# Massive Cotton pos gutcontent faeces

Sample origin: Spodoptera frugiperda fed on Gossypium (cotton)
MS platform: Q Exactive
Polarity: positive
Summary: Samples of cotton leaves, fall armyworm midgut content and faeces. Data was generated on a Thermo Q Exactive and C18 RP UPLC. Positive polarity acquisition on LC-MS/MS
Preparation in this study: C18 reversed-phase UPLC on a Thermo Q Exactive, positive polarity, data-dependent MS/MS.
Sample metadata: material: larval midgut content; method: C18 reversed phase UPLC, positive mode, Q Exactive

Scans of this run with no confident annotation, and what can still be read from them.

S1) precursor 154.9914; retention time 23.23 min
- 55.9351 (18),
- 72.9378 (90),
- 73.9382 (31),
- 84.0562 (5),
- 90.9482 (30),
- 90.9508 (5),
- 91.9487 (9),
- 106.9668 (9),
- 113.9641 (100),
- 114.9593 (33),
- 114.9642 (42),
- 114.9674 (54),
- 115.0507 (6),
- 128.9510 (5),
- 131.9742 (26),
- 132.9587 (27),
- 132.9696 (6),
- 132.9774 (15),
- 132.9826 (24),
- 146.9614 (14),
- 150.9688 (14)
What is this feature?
Reads as inorganic or metal-containing ion. Confidence 0.80.

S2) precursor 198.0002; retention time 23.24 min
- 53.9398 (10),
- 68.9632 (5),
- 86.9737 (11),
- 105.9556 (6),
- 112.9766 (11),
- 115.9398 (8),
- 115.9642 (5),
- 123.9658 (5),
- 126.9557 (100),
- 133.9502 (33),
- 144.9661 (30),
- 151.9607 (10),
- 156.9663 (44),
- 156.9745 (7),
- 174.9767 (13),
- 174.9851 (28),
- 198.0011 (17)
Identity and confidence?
Reads as inorganic or metal-containing ion. Confidence 0.80.

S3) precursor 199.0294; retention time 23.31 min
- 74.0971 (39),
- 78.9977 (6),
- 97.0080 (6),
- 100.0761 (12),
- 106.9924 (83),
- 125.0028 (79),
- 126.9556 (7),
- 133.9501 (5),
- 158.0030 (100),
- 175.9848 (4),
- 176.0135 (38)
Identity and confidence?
Not annotated.

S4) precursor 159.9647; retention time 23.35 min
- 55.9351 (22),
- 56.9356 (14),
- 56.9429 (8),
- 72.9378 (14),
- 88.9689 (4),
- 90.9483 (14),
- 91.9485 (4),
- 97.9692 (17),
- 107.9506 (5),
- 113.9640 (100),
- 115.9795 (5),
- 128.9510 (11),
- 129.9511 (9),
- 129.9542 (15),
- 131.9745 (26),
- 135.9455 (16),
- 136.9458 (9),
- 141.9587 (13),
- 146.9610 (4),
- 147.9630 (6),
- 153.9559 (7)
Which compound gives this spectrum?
Reads as inorganic or metal-containing ion. Confidence 0.80.

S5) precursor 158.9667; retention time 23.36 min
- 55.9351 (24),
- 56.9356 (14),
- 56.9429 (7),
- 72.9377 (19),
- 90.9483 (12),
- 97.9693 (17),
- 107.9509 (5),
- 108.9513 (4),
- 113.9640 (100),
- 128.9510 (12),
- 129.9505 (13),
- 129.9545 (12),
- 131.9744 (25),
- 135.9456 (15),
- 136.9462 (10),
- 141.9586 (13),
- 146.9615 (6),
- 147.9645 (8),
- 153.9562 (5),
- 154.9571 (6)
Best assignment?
Reads as inorganic or metal-containing ion. Confidence 0.80.

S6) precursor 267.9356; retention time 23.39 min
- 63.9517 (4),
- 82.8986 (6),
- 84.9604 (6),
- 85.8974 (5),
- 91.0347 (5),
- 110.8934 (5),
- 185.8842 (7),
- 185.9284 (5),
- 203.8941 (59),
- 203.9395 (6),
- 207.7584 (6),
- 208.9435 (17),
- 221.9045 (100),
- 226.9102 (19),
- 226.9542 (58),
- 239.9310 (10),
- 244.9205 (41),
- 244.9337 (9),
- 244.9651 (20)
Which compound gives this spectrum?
Reads as inorganic or metal-containing ion. Confidence 0.80.

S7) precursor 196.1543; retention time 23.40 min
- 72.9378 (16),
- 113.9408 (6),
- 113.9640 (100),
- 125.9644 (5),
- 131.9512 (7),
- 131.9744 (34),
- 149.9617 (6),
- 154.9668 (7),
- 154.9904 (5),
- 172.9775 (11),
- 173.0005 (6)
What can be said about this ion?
Reads as inorganic or metal-containing ion. Confidence 0.80.

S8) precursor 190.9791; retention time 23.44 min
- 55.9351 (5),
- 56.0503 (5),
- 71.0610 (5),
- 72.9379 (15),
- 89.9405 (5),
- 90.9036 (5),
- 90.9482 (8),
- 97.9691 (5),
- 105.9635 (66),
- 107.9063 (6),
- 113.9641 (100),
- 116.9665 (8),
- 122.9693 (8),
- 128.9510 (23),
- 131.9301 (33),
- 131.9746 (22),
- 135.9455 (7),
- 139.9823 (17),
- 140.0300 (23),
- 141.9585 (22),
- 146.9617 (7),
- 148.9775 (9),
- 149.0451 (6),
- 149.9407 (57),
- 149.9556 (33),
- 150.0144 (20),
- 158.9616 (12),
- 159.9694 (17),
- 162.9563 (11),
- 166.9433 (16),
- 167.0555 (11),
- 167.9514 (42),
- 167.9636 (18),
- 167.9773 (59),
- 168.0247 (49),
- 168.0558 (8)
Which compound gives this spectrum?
Reads as inorganic or metal-containing ion. Confidence 0.80.

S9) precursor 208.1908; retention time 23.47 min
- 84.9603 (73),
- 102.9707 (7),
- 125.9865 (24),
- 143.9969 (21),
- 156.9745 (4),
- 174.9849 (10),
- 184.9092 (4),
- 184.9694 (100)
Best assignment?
Reads as inorganic or metal-containing ion. Confidence 0.80.

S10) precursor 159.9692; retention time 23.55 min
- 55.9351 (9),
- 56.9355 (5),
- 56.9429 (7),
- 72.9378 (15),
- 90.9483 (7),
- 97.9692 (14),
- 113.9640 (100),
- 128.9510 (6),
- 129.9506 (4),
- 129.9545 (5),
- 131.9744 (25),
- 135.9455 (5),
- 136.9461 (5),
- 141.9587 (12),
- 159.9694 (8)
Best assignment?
Reads as inorganic or metal-containing ion. Confidence 0.80.

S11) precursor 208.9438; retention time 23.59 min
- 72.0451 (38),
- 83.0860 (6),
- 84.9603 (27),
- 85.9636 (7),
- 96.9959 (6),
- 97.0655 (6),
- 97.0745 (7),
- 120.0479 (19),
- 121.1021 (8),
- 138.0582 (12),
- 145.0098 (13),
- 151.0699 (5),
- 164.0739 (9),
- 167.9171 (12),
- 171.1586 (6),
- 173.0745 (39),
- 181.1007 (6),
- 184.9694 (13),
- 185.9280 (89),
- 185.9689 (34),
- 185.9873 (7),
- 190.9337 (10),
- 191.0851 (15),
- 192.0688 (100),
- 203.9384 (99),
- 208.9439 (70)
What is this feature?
Unknown.

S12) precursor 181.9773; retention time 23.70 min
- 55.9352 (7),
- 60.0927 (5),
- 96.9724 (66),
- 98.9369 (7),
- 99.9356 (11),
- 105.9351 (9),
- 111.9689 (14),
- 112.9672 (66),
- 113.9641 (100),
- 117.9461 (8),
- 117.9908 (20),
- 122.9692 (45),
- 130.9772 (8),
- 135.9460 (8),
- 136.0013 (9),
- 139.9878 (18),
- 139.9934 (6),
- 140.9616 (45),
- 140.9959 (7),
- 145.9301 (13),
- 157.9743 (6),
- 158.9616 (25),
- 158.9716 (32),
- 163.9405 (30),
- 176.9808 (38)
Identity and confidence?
Reads as inorganic or metal-containing ion. Confidence 0.65.

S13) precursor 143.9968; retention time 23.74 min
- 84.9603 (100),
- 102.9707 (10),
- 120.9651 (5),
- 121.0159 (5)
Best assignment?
Reads as inorganic or metal-containing ion. Confidence 0.65.

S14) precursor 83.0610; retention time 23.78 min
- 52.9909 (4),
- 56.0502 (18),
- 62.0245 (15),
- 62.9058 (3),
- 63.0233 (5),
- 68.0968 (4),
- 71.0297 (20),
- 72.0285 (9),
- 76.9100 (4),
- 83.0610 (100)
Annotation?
Precursor loses HCN to 56.0502. By mass alone: 56.0502 C3H6N+.

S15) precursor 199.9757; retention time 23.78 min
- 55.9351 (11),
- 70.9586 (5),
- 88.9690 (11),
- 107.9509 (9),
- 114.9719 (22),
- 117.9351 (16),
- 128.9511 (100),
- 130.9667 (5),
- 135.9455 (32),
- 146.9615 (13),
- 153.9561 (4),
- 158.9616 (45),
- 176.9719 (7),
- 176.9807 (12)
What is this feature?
Reads as inorganic or metal-containing ion. Confidence 0.80.

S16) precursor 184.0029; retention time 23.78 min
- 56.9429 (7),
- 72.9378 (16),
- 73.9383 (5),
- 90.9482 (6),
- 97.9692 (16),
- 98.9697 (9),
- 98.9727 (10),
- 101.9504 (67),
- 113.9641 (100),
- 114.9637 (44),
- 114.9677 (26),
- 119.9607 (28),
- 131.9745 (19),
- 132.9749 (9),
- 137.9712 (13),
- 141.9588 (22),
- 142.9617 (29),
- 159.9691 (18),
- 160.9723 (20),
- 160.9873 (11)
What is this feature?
Reads as inorganic or metal-containing ion. Confidence 0.80.
